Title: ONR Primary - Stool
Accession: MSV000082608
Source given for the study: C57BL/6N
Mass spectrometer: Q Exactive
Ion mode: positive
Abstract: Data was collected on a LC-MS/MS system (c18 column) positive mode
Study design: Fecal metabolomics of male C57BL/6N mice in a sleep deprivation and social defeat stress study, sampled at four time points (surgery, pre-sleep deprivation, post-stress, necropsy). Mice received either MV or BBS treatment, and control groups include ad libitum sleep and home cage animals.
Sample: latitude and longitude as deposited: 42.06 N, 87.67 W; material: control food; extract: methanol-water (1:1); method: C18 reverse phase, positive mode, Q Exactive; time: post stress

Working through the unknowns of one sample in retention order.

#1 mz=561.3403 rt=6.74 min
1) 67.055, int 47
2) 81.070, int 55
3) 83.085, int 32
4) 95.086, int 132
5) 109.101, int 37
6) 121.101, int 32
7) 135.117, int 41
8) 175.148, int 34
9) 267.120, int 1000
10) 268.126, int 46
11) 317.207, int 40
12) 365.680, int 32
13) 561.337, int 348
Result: Candidate ion formulas, none certain: C30H50NaO8+ 0.11. Fragments with one fitting formula: 95.086 C7H11+, 81.070 C6H9+.

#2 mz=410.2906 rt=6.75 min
1) 55.055, int 68 (C4H7+)
2) 57.070, int 66 (C4H9+)
3) 67.055, int 110 (C5H7+)
4) 69.070, int 101 (C5H9+)
5) 71.086, int 93 (C5H11+)
6) 81.070, int 321 (C6H9+)
7) 83.086, int 93 (C6H11+)
8) 84.045, int 442 (C4H6NO+)
9) 93.070, int 53 (C7H9+)
10) 95.085, int 290 (C7H11+)
11) 97.101, int 55 (C7H13+)
12) 99.080, int 65 (C6H11O+)
13) 102.055, int 452 (C4H8NO2+)
14) 107.086, int 55 (C8H11+)
15) 109.101, int 109 (C8H13+)
16) 119.085, int 74 (C9H11+)
17) 121.101, int 54 (C9H13+)
18) 130.050, int 782 (C5H8NO3+)
19) 133.101, int 67 (C10H13+)
20) 148.060, int 1000 (C5H10NO4+)
21) 161.133, int 55 (C12H17+)
22) 354.203, int 84
Result: C23H40NO5+; most likely C23H39NO5 as [M+H]+. No structure assigned. Class: Carboxylic acids and derivatives. Confidence 0.95.

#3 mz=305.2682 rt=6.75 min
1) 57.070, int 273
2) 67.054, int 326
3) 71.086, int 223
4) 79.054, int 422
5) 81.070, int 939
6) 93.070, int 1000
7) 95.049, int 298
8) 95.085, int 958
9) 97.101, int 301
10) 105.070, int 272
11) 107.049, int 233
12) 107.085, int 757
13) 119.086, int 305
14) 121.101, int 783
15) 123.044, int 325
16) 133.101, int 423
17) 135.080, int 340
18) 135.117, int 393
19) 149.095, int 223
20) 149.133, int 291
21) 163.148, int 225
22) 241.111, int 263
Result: Candidate ion formulas, none certain: C17H37O4+ 0.75. If right, neutral C17H36O4, [M+H]+. Assuming C17H37O4+: fragment formulas: 163.148 C12H19+, 149.133 C11H17+, 135.117 C10H15+, 133.101 C10H13+, 121.101 C9H13+, 119.086 C9H11+, 107.085 C8H11+, 105.070 C8H9+, 97.101 C7H13+, 95.085 C7H11+, 95.049 C6H7O+, 93.070 C7H9+, 81.070 C6H9+, 79.054 C6H7+, 71.086 C5H11+, 67.054 C5H7+, 57.070 C4H9+.

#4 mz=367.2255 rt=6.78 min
1) 55.055, int 121 (C4H7+)
2) 67.055, int 314 (C5H7+)
3) 69.070, int 206 (C5H9+)
4) 79.055, int 51 (C6H7+)
5) 81.070, int 441 (C6H9+)
6) 82.073, int 33
7) 83.086, int 101 (C6H11+)
8) 93.070, int 80 (C7H9+)
9) 95.086, int 451 (C7H11+)
10) 96.089, int 39
11) 97.101, int 55 (C7H13+)
12) 105.070, int 34
13) 107.086, int 58 (C8H11+)
14) 109.101, int 182 (C8H13+)
15) 121.101, int 56 (C9H13+)
16) 123.117, int 85 (C9H15+)
17) 137.133, int 43 (C10H17+)
18) 307.263, int 1000
19) 308.266, int 257
20) 335.188, int 51
21) 353.202, int 80
22) 367.220, int 44 (C17H36O6P+ (precursor))
Result: Best ion formula, uncertain: C17H36O6P+. The call may need more than this one scan. Confidence 0.62.

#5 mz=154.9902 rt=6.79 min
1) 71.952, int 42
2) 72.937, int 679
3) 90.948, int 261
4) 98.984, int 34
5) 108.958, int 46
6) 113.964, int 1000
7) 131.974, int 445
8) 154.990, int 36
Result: Likely inorganic or metal-containing ion. Confidence 0.80.

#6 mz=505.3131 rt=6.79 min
1) 67.055, int 60 (C5H7+)
2) 79.054, int 37
3) 81.070, int 78 (C6H9+)
4) 93.070, int 72 (C7H9+)
5) 95.085, int 41 (C7H11+)
6) 97.101, int 41 (C7H13+)
7) 107.086, int 70 (C8H11+)
8) 109.101, int 100 (C8H13+)
9) 121.101, int 30
10) 125.096, int 70 (C8H13O+)
11) 184.073, int 224 (C9H12O4+•)
12) 211.094, int 972 (C9H16NaO4+)
13) 212.097, int 32
14) 317.209, int 563 (C18H30NaO3+)
15) 318.210, int 38
16) 505.312, int 1000 (C27H46NaO7+ (precursor))
Result: C27H46NaO7+; most likely C27H46O7 as [M+Na]+. No structure assigned. A better scan would help confirm this. Confidence 0.71.

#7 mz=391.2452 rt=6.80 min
1) 55.055, int 70 (C4H7+)
2) 67.055, int 73 (C5H7+)
3) 69.070, int 225 (C5H9+)
4) 71.086, int 63 (C5H11+)
5) 93.070, int 68 (C7H9+)
6) 99.080, int 60 (C6H11O+)
7) 107.086, int 66 (C8H11+)
8) 133.102, int 65 (C10H13+)
9) 141.130, int 55
10) 208.097, int 220
11) 317.209, int 356 (C18H30NaO3+ loss of C3H6O2)
12) 349.147, int 72
13) 350.148, int 94
14) 351.162, int 287
15) 369.172, int 137
16) 391.244, int 1000 (C21H36NaO5+ (precursor))
Result: Best ion formula, uncertain: C21H36NaO5+. Confidence 0.74.

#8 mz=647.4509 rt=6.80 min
1) 81.070, int 100 (C6H9+)
2) 171.880, int 66
3) 207.986, int 75
4) 211.934, int 75
5) 317.209, int 101 (C18H30NaO3+)
6) 335.219, int 872 (C18H32NaO4+)
7) 353.228, int 69 (C18H34NaO5+)
8) 367.814, int 71
9) 384.757, int 75
10) 403.184, int 68
11) 647.450, int 1000 (C36H64NaO8+ (precursor))
Result: Best ion formula, uncertain: C36H64NaO8+. A better scan would help confirm this. Confidence 0.77.
